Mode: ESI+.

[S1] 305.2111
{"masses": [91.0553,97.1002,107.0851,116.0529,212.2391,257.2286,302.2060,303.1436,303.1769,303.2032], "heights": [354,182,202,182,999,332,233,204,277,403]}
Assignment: Tentative composition C19H29O3+. It comes off at 46.8 min.

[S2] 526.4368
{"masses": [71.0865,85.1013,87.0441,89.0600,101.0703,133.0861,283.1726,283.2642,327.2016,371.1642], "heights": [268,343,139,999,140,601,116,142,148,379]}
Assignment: Low-mass fragments fit 101.0703 C4H9N2O+, 89.0600 C4H9O2+, 87.0441 C4H7O2+, 85.1013 C6H13+, 71.0865 C5H11+. Possible markers: 89.0600 (polyethylene glycol unit). It comes off at 46.9 min.

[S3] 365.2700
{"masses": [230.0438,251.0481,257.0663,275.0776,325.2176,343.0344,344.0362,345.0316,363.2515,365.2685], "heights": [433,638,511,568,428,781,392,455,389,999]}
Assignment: No confident match or formula. It comes off at 46.9 min.

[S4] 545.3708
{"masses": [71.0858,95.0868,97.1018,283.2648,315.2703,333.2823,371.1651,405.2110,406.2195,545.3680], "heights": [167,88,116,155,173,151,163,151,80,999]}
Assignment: Low-mass fragments fit 97.1018 C7H13+, 95.0868 C7H11+, 71.0858 C5H11+. It comes off at 46.9 min.

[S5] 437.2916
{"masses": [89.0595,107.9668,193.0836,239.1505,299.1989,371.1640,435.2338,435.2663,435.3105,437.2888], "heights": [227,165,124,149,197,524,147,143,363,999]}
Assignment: Low-mass fragments fit 89.0595 C4H9O2+. Possible markers: 89.0595 (polyethylene glycol unit). It comes off at 47.0 min.

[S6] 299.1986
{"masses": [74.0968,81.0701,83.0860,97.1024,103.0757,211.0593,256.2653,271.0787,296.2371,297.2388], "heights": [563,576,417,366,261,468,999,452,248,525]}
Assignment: Low-mass fragments fit 97.1024 C7H13+, 83.0860 C6H11+, 81.0701 C6H9+, 74.0968 C4H12N+. It comes off at 47.0 min.

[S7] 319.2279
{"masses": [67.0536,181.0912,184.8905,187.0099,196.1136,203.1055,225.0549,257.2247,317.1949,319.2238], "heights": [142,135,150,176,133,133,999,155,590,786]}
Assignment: Low-mass fragments fit 67.0536 C5H7+. It comes off at 47.0 min.

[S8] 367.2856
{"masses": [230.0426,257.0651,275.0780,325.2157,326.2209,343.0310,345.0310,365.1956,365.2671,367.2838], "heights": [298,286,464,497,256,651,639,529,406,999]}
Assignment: Unassigned. It comes off at 47.1 min.

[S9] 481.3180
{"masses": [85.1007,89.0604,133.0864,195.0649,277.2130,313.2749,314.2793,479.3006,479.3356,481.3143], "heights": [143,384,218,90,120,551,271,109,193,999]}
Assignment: Low-mass fragments fit 89.0604 C4H9O2+, 85.1007 C6H13+. Possible markers: 89.0604 (polyethylene glycol unit). It comes off at 47.2 min.

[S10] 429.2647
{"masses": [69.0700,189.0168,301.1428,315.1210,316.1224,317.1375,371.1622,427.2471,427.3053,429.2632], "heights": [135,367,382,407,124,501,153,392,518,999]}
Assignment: Low-mass fragments fit 69.0700 C5H9+. It comes off at 47.2 min.

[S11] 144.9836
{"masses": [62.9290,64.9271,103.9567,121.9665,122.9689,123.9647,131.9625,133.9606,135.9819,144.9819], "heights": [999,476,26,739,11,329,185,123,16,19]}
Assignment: Reads as inorganic or metal-containing ion. Estimated probability 0.80. It comes off at 47.2 min.

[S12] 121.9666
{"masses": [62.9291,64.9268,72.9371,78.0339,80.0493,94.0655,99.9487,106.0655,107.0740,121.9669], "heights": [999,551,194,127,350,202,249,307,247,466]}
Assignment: Not annotated. It comes off at 47.3 min.

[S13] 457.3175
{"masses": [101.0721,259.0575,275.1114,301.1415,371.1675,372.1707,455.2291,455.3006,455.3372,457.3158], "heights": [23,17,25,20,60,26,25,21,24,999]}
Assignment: Low-mass fragments fit 101.0721 C4H9N2O+. It comes off at 47.4 min.

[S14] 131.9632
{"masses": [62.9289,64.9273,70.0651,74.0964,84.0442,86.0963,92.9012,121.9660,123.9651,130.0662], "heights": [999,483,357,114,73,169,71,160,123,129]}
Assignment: Reads as inorganic or metal-containing ion. Estimated probability 0.80. It comes off at 47.5 min.

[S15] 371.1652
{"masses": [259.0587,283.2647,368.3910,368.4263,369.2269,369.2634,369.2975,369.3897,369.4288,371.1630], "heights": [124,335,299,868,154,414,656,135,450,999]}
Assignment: Unassigned. It comes off at 47.5 min.

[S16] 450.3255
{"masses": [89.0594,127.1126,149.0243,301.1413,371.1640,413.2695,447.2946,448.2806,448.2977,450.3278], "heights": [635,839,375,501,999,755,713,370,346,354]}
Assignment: Low-mass fragments fit 127.1126 C8H15O+, 89.0594 C4H9O2+. Possible markers: 89.0594 (polyethylene glycol unit). It comes off at 47.5 min.

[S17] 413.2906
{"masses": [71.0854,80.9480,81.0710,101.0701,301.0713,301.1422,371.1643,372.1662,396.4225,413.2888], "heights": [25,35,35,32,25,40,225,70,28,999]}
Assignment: Low-mass fragments fit 101.0701 C4H9N2O+, 81.0710 C6H9+, 71.0854 C5H11+. It comes off at 47.5 min.

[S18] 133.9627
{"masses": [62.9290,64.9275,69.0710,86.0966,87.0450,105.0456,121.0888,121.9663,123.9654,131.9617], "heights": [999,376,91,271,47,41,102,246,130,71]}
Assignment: Reads as inorganic or metal-containing ion. Estimated probability 0.80. It comes off at 47.6 min.

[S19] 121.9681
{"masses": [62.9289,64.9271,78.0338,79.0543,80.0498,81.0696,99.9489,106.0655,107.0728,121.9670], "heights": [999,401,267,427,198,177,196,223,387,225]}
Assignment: Unknown. It comes off at 47.6 min.

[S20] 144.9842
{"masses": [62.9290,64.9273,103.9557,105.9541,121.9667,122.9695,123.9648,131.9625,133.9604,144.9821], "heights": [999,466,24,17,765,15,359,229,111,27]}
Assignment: Reads as inorganic or metal-containing ion. Estimated probability 0.80. It comes off at 47.7 min.

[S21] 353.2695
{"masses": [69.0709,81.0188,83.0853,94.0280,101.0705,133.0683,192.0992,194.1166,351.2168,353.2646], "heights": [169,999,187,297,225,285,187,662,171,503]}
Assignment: Low-mass fragments fit 101.0705 C4H9N2O+, 83.0853 C6H11+, 69.0709 C5H9+. It comes off at 47.7 min.

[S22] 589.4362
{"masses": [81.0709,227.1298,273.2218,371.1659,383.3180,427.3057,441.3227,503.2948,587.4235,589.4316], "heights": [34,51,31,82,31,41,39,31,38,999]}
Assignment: Low-mass fragments fit 81.0709 C6H9+. It comes off at 47.7 min.

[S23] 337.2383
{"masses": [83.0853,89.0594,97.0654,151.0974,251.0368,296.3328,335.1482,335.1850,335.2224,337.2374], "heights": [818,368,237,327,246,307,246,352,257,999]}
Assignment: Low-mass fragments fit 97.0654 C6H9O+, 89.0594 C4H9O2+, 83.0853 C6H11+. Possible markers: 89.0594 (polyethylene glycol unit). It comes off at 47.7 min.

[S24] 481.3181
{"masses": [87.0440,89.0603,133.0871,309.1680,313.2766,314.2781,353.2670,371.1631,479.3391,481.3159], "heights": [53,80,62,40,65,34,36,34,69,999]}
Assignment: Low-mass fragments fit 133.0871 C6H13O3+, 89.0603 C4H9O2+, 87.0440 C4H7O2+. Possible markers: 133.0871 (polyethylene glycol unit), 89.0603 (polyethylene glycol unit). It comes off at 47.8 min.

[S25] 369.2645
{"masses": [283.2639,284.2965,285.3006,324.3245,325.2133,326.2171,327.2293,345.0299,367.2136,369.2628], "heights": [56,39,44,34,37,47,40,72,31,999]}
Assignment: Precursor loses C3H2O3 to 283.2639. It comes off at 47.8 min.

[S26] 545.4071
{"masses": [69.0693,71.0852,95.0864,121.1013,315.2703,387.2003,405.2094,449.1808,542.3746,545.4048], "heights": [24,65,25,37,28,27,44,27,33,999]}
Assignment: Low-mass fragments fit 121.1013 C9H13+, 95.0864 C7H11+, 71.0852 C5H11+, 69.0693 C5H9+. It comes off at 47.8 min.

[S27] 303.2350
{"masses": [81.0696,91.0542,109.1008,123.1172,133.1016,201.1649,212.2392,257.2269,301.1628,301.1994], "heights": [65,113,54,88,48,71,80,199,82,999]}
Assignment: Low-mass fragments fit 91.0542 C7H7+, 81.0696 C6H9+. It comes off at 47.9 min.

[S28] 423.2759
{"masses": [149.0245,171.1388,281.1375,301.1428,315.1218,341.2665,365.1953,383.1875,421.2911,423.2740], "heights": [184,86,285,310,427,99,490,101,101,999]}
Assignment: Low-mass fragments fit 171.1388 C10H19O2+. It comes off at 48.0 min.

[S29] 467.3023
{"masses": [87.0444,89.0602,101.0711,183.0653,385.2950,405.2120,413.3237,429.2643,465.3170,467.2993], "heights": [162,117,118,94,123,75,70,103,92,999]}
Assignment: Low-mass fragments fit 101.0711 C4H9N2O+, 89.0602 C4H9O2+, 87.0444 C4H7O2+. Possible markers: 89.0602 (polyethylene glycol unit). It comes off at 48.0 min.

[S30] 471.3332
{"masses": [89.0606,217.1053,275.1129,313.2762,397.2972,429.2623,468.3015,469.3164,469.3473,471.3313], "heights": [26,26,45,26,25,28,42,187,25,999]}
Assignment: Low-mass fragments fit 89.0606 C4H9O2+. It comes off at 48.1 min.

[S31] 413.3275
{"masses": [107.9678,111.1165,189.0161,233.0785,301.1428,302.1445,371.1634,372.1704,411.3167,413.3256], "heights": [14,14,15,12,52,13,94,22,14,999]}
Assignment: Low-mass fragments fit 111.1165 C8H15+. It comes off at 48.2 min.

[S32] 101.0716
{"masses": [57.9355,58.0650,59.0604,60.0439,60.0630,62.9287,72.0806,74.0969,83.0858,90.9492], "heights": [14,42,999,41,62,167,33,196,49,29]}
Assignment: Precursor loses C2H2O to 59.0604. Low-mass fragments fit 59.0604 C2H7N2+. It comes off at 48.2 min.

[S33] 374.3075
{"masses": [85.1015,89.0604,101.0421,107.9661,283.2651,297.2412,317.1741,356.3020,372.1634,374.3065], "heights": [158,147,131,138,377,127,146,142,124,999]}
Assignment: Low-mass fragments fit 89.0604 C4H9O2+, 85.1015 C6H13+. Possible markers: 89.0604 (polyethylene glycol unit). Candidate ion formulas, none certain: C24H40NO2+ (score 0.18, explains 37%). It comes off at 48.2 min.

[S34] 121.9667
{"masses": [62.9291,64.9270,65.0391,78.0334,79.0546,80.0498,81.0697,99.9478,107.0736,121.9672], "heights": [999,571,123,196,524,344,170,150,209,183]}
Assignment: Unknown. It comes off at 48.2 min.

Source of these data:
MS platform: maXis
This injection: run type: blank
Study: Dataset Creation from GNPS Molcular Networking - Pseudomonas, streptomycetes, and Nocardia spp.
